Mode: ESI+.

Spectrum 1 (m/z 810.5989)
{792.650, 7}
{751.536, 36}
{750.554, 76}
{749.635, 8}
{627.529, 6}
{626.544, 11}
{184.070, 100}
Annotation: The ion is C46H85NO8P+. Observed at 1253 s.

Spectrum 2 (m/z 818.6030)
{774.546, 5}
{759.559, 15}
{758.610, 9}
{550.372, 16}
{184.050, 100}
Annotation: Ion formula probably C48H85NO7P+. A better scan would help confirm this. Confidence 0.80. Observed at 1255 s.

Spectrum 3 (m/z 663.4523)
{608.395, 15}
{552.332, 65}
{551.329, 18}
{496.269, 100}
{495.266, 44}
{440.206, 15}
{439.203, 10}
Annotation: Likely Tris(2,4-di-tert-butylphenyl)phosphate, CC(C)(C)c1ccc(OP(=O)(Oc2ccc(C(C)(C)C)cc2C(C)(C)C)Oc2ccc(C(C)(C)C)cc2C(C)(C)C)c(C(C)(C)C)c1 (C42H63O4P, [M+H]+). Observed at 1257 s.

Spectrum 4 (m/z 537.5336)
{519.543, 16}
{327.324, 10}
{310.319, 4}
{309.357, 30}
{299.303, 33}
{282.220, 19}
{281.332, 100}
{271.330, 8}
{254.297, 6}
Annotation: Ion formula probably C34H69N2O2+. A better scan would help confirm this. Much of the strong signal is not assigned to this ion. Observed at 1273 s.

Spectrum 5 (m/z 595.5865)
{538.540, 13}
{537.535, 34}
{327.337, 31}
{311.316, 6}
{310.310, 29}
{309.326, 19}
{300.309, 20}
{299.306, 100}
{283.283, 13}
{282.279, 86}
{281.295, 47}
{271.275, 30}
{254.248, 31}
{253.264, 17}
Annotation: Candidate ion formulas, none certain: C36H75N4O2+ (score 0.19, explains 75%). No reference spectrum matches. Observed at 1274 s.

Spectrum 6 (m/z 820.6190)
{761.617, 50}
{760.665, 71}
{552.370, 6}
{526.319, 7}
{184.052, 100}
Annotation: Ion formula probably C48H87NO7P+. Observed at 1282 s.

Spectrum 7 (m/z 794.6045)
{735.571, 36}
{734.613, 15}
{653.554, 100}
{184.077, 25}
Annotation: Ion formula probably C46H85NO7P+. Observed at 1287 s.

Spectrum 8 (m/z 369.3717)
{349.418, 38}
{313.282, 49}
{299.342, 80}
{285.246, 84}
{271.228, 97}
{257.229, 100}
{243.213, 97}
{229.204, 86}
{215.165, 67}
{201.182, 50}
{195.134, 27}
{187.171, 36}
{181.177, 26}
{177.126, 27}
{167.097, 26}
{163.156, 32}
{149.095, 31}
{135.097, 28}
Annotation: Ion formula probably C24H49O2+. Much of the strong signal is not assigned to this ion. Observed at 1293 s.

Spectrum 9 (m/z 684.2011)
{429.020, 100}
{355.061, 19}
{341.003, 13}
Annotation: Reads as siloxane background ion. A better scan would help confirm this. Confidence 0.93. Observed at 1295 s.

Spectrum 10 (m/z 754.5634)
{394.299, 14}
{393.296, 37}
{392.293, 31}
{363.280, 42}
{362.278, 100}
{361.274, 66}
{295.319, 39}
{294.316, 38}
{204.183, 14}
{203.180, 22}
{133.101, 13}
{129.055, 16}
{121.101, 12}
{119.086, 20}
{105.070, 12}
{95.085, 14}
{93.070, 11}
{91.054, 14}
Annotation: Low-mass fragments fit 133.101 C10H13+, 129.055 C6H9O3+, 121.101 C9H13+, 119.086 C9H11+, 105.070 C8H9+, 95.085 C7H11+, 93.070 C7H9+, 91.054 C7H7+. Formula: undetermined. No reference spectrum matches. Observed at 1300 s.

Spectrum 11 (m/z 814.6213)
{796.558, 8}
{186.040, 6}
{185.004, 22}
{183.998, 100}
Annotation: Ion formula probably C46H87NO8P+. The selected precursor is its M+2 isotope peak. Observed at 1301 s.

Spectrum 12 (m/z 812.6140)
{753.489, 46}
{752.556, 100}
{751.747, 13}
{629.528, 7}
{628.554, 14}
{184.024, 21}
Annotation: Ion C46H87NO8P+, likely [M+H]+ of C46H86NO8P; structure open. A better scan would help confirm this. Confidence 0.85. Observed at 1308 s.
Annotated peaks: m/z 752.556 C43H79NO7P+ (loss of C3H8O); m/z 184.024 C7H6NO5+

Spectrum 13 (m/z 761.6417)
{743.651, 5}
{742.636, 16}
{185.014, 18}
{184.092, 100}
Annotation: Ion formula probably C43H88N2O6P+. The selected precursor is its M+2 isotope peak. Observed at 1312 s.

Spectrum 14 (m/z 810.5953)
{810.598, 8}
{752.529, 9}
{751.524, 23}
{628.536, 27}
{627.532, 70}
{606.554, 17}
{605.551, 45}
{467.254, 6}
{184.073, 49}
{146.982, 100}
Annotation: The ion is C44H86NNaO8P+. A better scan would help confirm this. Confidence 0.92. Observed at 1312 s.
Annotated peaks: m/z 810.598 C44H86NNaO8P+ (precursor); m/z 751.524 C41H77NaO8P+ (loss of C3H9N); m/z 627.532 C39H72NaO4+; m/z 605.551 C39H73O4+; m/z 467.254 C23H41NaO6P+; m/z 146.982 C2H5NaO4P+

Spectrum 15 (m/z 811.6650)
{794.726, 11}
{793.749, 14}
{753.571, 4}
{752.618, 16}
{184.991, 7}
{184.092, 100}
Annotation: Ion formula probably C47H92N2O6P+. A better scan would help confirm this. Much of the strong signal is not assigned to this ion. Observed at 1317 s.

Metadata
Source: Homo sapiens
Method: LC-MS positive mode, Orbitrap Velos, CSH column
Extract: modified Folch chloroform/methanol
Material: plasma
Title: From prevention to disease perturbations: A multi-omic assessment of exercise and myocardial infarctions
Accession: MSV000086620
